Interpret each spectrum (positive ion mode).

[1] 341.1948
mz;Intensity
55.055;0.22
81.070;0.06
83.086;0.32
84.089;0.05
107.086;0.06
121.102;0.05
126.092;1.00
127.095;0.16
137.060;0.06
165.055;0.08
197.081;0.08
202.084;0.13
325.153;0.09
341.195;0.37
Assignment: Tentative composition C18H29O6+. This spectrum alone may not be enough to confirm it. Elutes at 202 s.

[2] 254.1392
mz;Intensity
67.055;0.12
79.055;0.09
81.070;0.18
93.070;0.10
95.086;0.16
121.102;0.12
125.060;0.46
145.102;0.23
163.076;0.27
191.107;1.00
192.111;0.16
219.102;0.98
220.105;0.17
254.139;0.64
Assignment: Neutral losses: H2O + NH3 to 219.102, C3H9NO2 to 163.076. Fragments: 219.102 C13H15O3+, 191.107 C12H15O2+, 163.076 C10H11O2+, 145.102 C11H13+, 125.060 C7H9O2+, 81.070 C6H9+. Tentatively Ibuprofen carboxy acid, CC(Cc1ccc(C(C)C(=O)O)cc1)C(=O)O (C13H16O4, [M+NH4]+). (p = 0.62). Elutes at 210 s.
Ranked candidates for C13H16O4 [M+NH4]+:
  Ibuprofen carboxy acid, CC(Cc1ccc(C(C)C(=O)O)cc1)C(=O)O (0.62)
  not listed (0.38)

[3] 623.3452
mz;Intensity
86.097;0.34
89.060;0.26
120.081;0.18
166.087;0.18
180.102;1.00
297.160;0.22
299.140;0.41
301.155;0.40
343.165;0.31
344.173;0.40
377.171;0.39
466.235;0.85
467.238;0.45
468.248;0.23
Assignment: By mass alone: 120.081 C8H10N+, 89.060 C4H9O2+, 86.097 C5H12N+. No confident formula. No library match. Elutes at 202 s.

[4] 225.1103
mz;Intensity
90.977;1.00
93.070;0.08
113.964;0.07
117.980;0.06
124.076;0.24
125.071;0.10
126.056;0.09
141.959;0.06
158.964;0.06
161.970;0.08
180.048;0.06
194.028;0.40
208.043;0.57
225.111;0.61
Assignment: Tentative composition C10H18NaO4+. This spectrum alone may not be enough to confirm it. Some main peaks are unassigned, so the spectrum may be mixed. Elutes at 201 s.

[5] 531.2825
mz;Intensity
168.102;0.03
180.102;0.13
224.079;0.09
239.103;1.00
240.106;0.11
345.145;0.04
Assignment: Formula candidates: C27H39N4O7+, score 0.18. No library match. Elutes at 205 s.

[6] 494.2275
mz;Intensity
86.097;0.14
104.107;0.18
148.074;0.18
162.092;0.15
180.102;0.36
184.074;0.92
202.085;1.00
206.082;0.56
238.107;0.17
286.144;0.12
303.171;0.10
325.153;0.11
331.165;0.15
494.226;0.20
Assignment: By mass alone: 104.107 C5H14NO+, 86.097 C5H12N+. No confident formula. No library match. Elutes at 206 s.

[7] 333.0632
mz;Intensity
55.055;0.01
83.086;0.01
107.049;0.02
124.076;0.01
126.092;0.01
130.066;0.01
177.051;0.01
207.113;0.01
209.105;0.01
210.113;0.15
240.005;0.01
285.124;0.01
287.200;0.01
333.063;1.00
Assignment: Composition C12H14N4NaO4S+; not identified further. Another ion of the same compound would help confirm this. Elutes at 203 s.

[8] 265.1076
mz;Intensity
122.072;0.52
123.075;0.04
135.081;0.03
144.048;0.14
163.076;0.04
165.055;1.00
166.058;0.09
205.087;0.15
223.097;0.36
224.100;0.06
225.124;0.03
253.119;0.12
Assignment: Neutral losses: C2H2O to 223.097, C2H4O2 to 205.087. Fragments: 223.097 C12H15O4+, 205.087 C12H13O3+, 165.055 C9H9O3+, 163.076 C10H11O2+. Tentative composition C14H17O5+. (p = 0.56). Elutes at 200 s.

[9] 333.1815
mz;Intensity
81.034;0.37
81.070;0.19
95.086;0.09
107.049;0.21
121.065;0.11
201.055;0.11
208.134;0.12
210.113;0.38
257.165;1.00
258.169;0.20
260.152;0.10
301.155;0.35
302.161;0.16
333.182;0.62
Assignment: Neutral losses: CH4O to 301.155. By mass alone: 107.049 C7H7O+, 81.070 C6H9+, 81.034 C5H5O+. Formula candidates: C18H25N2O4+, score 0.89. Top candidate: [M+H]+ of C18H24N2O4. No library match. Elutes at 210 s.

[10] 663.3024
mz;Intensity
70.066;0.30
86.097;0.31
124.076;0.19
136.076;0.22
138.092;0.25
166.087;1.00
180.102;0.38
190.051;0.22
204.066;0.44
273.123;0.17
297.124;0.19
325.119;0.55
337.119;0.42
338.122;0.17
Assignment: Ion C35H43N4O9+, likely [M+H]+ of C35H42N4O9; structure open. (p = 0.72). Elutes at 200 s.
Ranked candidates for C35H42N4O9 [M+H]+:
  COC(=O)C1C(=O)c2c([nH]c(Cc3[nH]c(C=O)c(C)c3CCO)c2C)C1c1[nH]c(CC2NC(=O)C(CCO)=C2C)c(C)c1CCC(=O)O (in silico) (0.13)
  CC(=O)CCc1c(C2c3[nH]c(Cc4[nH]c(C=O)c(C)c4CCO)c(C)c3C(=O)C2C(=O)O)[nH]c(CC2NC(=O)C(C(O)CO)=C2C)c1C (0.03)
  not listed (0.84)

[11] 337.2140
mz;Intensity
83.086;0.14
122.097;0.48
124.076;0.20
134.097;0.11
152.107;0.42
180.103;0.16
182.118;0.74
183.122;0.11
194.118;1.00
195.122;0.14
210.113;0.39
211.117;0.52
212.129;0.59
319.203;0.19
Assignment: Neutral losses: H2O to 319.203. Formula candidates: C18H29N2O4+, score 0.59. Top candidate: [M+H]+ of C18H28N2O4. Under C18H29N2O4+: peaks explained: 212.129 C11H18NO3+, 194.118 C11H16NO2+, 182.118 C10H16NO2+, 122.097 C8H12N+. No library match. Elutes at 202 s.

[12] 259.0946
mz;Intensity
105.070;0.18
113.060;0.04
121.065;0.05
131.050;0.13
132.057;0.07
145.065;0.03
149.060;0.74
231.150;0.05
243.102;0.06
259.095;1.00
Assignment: Fragment formulas: 149.060 C9H9O2+, 145.065 C10H9O+, 131.050 C9H7O+, 121.065 C8H9O+, 113.060 C6H9O2+, 105.070 C8H9+. Ion C13H16NaO4+, likely [M+Na]+ of C13H16O4; structure open. (p = 0.79). Elutes at 210 s.

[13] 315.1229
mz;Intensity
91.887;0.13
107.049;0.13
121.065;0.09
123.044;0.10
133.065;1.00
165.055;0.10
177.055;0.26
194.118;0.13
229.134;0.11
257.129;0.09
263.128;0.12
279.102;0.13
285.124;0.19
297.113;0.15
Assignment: Neutral losses: H2O to 297.113, 2 H2O to 279.102. Fragments: 297.113 C18H17O4+, 177.055 C10H9O3+, 133.065 C9H9O+. Ion C18H19O5+, likely [M+H]+ of C18H18O5; structure open. (p = 0.78). Elutes at 201 s.
Ranked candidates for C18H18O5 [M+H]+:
  5-Hydroxyenterolactone, O=C1OCC(Cc2cccc(O)c2)C1Cc1cc(O)cc(O)c1 (0.20)
  6-Hydroxyenterolactone, O=C1OCC(Cc2cccc(O)c2)C1Cc1cc(O)ccc1O (0.10)
  4-Hydroxyenterolactone, O=C1OCC(Cc2cccc(O)c2)C1Cc1ccc(O)c(O)c1 (0.09)
  2-Hydroxyenterolactone, O=C1OCC(Cc2cccc(O)c2)C1Cc1cccc(O)c1O (0.05)
  3-hydroxy-3,4-bis[(3-hydroxyphenyl)methyl]oxolan-2-one, O=C1OCC(Cc2cccc(O)c2)C1(O)Cc1cccc(O)c1 (0.04)
  not listed (0.52)

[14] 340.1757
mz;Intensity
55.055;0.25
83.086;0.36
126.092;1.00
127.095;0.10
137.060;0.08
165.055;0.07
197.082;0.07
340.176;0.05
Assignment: Fragment formulas: 137.060 C8H9O2+, 126.092 C7H12NO+, 83.086 C6H11+, 55.055 C4H7+. Tentative composition C17H26NO6+. (p = 0.86). Elutes at 203 s.

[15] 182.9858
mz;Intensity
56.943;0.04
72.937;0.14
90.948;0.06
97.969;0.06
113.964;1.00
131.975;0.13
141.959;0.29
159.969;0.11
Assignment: Reads as inorganic or metal-containing ion. (p = 0.80). Elutes at 208 s.

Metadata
Mass spectrometer: maXis II
Run type: standard
Data set: Foodomics - Workshop Dataset
Accession: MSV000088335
